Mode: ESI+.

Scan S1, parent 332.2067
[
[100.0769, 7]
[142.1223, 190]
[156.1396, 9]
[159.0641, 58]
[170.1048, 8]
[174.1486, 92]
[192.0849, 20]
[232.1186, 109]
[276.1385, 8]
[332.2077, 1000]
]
Ion formula probably C16H30NO6+. (p = 0.83). RT 888 s.
Annotated peaks: 332.2077 = C16H30NO6+ (precursor); 232.1186 = C10H18NO5+ (loss of C6H12O); 174.1486 = C9H20NO2+ (loss of C7H10O4); 159.0641 = C7H11O4+ (loss of C9H19NO2); 156.1396 = C9H18NO+ (loss of C7H12O5); 142.1223 = C8H16NO+ (loss of C8H14O5)

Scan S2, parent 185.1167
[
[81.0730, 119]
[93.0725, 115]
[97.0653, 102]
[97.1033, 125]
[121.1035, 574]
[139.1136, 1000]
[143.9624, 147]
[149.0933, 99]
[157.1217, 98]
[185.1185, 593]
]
Composition C10H17O3+; not identified further. A better scan would help confirm this. RT 889 s.

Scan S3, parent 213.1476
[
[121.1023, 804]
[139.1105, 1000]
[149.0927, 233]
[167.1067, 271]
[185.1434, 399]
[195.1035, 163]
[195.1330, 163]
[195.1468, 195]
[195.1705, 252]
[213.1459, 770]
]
Ion C12H21O3+, likely [M+H]+ of C12H20O3; structure open. (p = 0.72). RT 889 s.
Annotated peaks: 167.1067 = C10H15O2+ (loss of C2H6O); 139.1105 = C9H15O+ (loss of C3H6O2); 121.1023 = C9H13+ (loss of C3H8O3)

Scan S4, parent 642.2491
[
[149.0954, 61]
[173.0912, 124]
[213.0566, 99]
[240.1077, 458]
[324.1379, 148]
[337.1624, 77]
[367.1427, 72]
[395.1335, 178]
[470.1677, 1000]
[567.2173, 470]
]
Ion C26H40N7O10S+, likely [M+H]+ of C26H39N7O10S; structure open. (p = 0.78). RT 893 s.
Structure candidates for C26H39N7O10S [M+H]+, most likely first: 0.16 COc1cc(C)c(S(=O)(=O)NC(N)=NCCCC(NC(=O)N2CCCC2C(=O)NCC(=O)O)C(=O)NCC(=O)O)c(C)c1C (in silico); 0.84 none of these
Annotated peaks: 173.0912 = C7H13N2O3+; 149.0954 = C10H13O+

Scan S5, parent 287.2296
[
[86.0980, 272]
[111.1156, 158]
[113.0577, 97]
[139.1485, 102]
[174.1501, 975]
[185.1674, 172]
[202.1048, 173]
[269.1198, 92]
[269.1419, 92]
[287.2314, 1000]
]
Ion C15H31N2O3+, likely [M+H]+ of C15H30N2O3; structure open. A better scan would help confirm this. (p = 0.72). RT 897 s.
Annotated peaks: 287.2314 = C15H31N2O3+ (precursor); 174.1501 = C9H20NO2+ (loss of C6H11NO); 139.1485 = C10H19+ (loss of C5H12N2O3); 111.1156 = C8H15+ (loss of C7H16N2O3)

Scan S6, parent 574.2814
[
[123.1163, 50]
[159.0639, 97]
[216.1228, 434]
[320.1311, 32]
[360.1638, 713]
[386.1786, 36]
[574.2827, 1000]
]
Ion formula probably C27H44NO12+. (p = 0.78). RT 903 s.
Annotated peaks: 574.2827 = C27H44NO12+ (precursor); 360.1638 = C16H26NO8+; 216.1228 = C10H18NO4+; 159.0639 = C7H11O4+; 123.1163 = C9H15+

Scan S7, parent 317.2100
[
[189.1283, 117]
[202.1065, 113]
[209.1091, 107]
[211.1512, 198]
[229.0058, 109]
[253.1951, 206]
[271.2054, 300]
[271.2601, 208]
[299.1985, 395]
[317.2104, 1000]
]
Ion C20H29O3+, likely [M+H]+ of C20H28O3; structure open. RT 904 s.

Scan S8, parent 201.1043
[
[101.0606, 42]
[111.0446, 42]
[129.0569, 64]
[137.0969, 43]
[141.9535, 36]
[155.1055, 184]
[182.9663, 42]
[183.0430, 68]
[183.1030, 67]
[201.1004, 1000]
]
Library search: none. No formula scored well. RT 906 s.

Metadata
Acquired on: TripleTOF 5600
Study design: Aspergillus sydowii was grown at optimal (1 M) and saturated (5.13 M) NaCl to study the metabolome under hypersaline stress. Culture supernatants were compared with their matching salt media controls without the fungus.
Method: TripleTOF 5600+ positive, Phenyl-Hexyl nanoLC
Run type: pooled QC
Dataset: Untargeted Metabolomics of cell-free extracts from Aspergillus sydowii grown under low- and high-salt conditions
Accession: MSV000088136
